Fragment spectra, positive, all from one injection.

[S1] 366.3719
88.083(1.6) 88.113(7.2) 116.108(1.7) [C6H14NO+] 201.047(3.6) 279.095(16.5) 284.295(40.4) [C18H38NO+ (loss of C6H10)] 366.372(100.0) [precursor]
What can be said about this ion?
Tentatively N-cyclohexyloctadecanamide, CCCCCCCCCCCCCCCCCC(=O)NC1CCCCC1 or a related isomer (C24H47NO, [M+H]+). Confidence 0.51. Eluted at 5.0 min.
Candidates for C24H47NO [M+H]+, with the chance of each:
N-cyclohexyloctadecanamide, CCCCCCCCCCCCCCCCCC(=O)NC1CCCCC1: 0.51
amylamine-C19:1, CCCCCCCCC=CCCCCCCCCC(=O)NCCCCC: 0.05
other: 0.44

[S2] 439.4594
59.058(10.2) 88.112(69.3) [C5H14N+] 100.113(21.1) [C6H14N+] 102.132(3.4) 240.148(22.4) 338.169(18.4) 338.216(18.4) 439.461(100.0) [precursor]
Which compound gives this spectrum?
Tentative composition C28H59N2O+. This scan alone may not settle the call. Confidence 0.89. Eluted at 5.4 min.

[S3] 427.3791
69.069(16.2) [C5H9+] 137.098(11.4) 165.091(100.0) [C10H13O2+] 185.117(79.4) [C10H17O3+]
Best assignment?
Tentative composition C26H51O4+. This scan alone may not settle the call. Confidence 0.74. Eluted at 5.7 min.
Candidates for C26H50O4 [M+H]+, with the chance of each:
Dioctyl sebacate, CCCCCCCCOC(=O)CCCCCCCCC(=O)OCCCCCCCC: 0.22
bis (2ethylhexyl) sebacate, CCCCC(CC)COC(=O)CCCCCCCCC(=O)OCC(CC)CCCC: 0.09
bis(6-methylheptyl) decanedioate, CC(C)CCCCCOC(=O)CCCCCCCCC(=O)OCCCCCC(C)C: 0.03
other: 0.66

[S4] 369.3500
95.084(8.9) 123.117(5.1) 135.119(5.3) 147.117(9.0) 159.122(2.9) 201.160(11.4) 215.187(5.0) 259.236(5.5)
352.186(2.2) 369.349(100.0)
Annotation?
Tentative composition C27H45+. The call may need more than this one scan. Eluted at 6.1 min.

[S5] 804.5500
413.268(14.6) 414.272(14.6) [C20H42NNaO4P+] 599.521(0.9) 605.528(0.9) 621.484(5.7) 717.450(2.7) [C39H67NaO8P+ (loss of C5H13N)] 745.484(11.0) 746.564(1.3)
801.971(1.0) 804.547(100.0) [precursor]
Annotation?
Ion formula C44H80NNaO8P+; adduct and structure open. Likely class: Glycerophospholipids. This scan alone may not settle the call. Confidence 0.92. Eluted at 6.1 min.

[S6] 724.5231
292.301(2.2) [C20H38N+] 335.256(12.7) [C21H35O3+] 337.275(10.7) [C21H37O3+] 361.272(6.9) [C23H37O3+] 364.262(4.1) 388.266(7.2) [C27H34NO+] 390.279(7.8) [C27H36NO+] 583.510(10.9) [C39H67O3+ (loss of C2H8NO4P)]
665.525(2.1) [C40H74O5P+ (loss of CHNO2)] 724.525(100.0) [precursor]
Which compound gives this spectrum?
Probably PE O-36:5, C41H74NO7P, as [M+H]+. Confidence 0.75. Eluted at 6.4 min.

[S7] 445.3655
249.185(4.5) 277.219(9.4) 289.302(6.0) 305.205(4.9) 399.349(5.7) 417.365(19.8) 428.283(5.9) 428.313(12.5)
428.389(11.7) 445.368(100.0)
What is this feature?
Tentative composition C29H49O3+. This scan alone may not settle the call. Eluted at 6.6 min.

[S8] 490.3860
83.086(6.8) [C6H11+] 100.113(59.9) [C6H14N+] 149.025(3.9) 391.284(3.7) [C24H39O4+ (loss of C6H13N)] 490.390(100.0) [precursor]
Which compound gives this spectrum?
Likely formula C30H51NO4 ([M+H]+, ion C30H52NO4+). Confidence 0.87. Eluted at 7.0 min.

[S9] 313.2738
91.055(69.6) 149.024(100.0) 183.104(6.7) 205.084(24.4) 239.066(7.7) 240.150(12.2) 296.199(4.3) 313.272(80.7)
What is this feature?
Tentative composition C19H37O3+. This scan alone may not settle the call. Eluted at 7.6 min.

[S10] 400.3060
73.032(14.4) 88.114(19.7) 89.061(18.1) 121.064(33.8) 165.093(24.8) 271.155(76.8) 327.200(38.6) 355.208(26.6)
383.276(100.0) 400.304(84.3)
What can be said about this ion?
Tentative composition C22H42NO5+. This scan alone may not settle the call. Eluted at 7.6 min.

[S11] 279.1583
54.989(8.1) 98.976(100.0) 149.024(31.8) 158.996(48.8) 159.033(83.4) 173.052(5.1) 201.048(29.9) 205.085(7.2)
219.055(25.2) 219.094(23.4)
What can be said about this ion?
Likely calcium adduct ion: CaC10H27N2O4+. Confidence 0.73. Eluted at 7.7 min.

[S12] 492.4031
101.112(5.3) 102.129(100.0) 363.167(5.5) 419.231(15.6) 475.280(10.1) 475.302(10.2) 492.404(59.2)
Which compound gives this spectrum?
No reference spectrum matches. Formula candidates: C30H54NO4+ 0.12. Low-mass fragments fit 102.129 C6H16N+. Eluted at 7.8 min.

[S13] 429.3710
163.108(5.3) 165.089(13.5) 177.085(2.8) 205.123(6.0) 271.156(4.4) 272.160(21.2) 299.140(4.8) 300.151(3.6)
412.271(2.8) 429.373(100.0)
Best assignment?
Tentative composition C29H49O2+. This scan alone may not settle the call. Eluted at 7.9 min.

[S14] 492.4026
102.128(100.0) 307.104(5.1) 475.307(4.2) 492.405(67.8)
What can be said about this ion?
Tentative composition C30H54NO4+. The call may need more than this one scan. Confidence 0.69. Eluted at 8.2 min.

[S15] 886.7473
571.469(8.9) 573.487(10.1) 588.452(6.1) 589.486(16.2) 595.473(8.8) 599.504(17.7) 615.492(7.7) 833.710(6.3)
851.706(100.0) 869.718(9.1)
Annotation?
Tentative composition C55H100NO7+. This scan alone may not settle the call. Eluted at 8.8 min.

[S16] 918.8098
573.484(27.1) 597.485(47.3) 599.499(51.1) 603.533(39.8) [C39H71O4+] 605.548(55.2) [C39H73O4+] 617.511(82.8) [C39H69O5+] 619.526(100.0) [C39H71O5+] 621.485(31.9)
623.498(21.4) 901.756(57.0)
What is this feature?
Tentative composition C57H108NO7+. Eluted at 9.8 min.

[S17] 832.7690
547.470(14.3) [C35H63O4+] 549.492(7.8) 575.504(100.0) [C37H67O4+] 832.758(43.7)
Best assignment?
Likely formula C53H98O5 ([M+NH4]+, ion C53H102NO5+). Likely class: Glycerolipids. Confidence 0.87. Eluted at 10.7 min.

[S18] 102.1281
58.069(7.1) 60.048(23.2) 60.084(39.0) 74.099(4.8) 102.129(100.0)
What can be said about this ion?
Tentative composition C6H16N+. Eluted at 11.3 min.

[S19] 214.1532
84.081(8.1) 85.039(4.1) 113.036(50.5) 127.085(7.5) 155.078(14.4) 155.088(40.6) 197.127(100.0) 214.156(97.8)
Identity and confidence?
Tentative composition C10H20N3O2+. This scan alone may not settle the call. Eluted at 18.0 min.

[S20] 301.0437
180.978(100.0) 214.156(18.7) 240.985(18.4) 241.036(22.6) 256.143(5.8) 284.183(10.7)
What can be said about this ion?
Likely inorganic or metal-containing ion. Confidence 0.80. Eluted at 18.3 min.

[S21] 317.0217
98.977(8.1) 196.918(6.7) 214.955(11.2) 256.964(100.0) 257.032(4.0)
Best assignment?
Likely inorganic or metal-containing ion. Confidence 0.80. Eluted at 18.5 min.

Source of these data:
Run type: pooled QC
Method: QTOF positive mode
Title: Metabolomics Workbench ST000777 - GNPS - Metabolic Adaptations to Chronic and Acute Exercise in Overweight Adults (ATX-Study) preliminary data
